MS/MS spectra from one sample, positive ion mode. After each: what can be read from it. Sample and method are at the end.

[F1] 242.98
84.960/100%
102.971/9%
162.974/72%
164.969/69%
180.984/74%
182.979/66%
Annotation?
Likely inorganic or metal-containing ion. (p = 0.80). RT = 1.0 min

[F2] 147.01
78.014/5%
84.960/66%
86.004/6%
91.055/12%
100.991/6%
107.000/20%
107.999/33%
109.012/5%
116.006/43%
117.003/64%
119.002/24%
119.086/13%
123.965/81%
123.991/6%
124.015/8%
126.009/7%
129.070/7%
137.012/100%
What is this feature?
Unknown. RT = 1.6 min

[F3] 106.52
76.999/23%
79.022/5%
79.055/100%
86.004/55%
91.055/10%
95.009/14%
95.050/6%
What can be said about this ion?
Unassigned. RT = 2.3 min

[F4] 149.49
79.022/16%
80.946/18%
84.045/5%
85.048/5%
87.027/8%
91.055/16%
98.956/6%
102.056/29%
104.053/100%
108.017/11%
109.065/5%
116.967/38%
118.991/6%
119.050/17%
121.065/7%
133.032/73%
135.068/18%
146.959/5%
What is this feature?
No annotation. RT = 0.6 min

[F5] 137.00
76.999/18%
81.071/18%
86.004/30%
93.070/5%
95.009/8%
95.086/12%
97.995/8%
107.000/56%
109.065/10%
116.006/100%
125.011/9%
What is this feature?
Unassigned. RT = 1.8 min

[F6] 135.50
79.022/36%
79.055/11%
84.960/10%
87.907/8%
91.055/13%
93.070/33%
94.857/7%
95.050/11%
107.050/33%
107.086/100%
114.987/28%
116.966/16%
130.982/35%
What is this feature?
No annotation. RT = 1.0 min

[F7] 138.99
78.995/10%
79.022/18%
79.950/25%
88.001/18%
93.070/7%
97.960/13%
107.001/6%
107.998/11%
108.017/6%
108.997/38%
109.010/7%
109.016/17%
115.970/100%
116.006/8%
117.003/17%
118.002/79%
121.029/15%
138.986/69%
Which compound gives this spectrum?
No confident match or formula. RT = 1.1 min

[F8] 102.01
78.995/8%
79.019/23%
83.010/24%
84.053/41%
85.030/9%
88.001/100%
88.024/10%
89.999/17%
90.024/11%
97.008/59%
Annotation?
Small ions: 79.019 C5H3O+. RT = 1.3 min

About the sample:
Mass spectrometer: Q Exactive
Sample metadata: material: mixture of 137 standard compounds; method: Q Exactive; dose: 1 uM; run type: standard
Title: 137 Standarts QE No Background
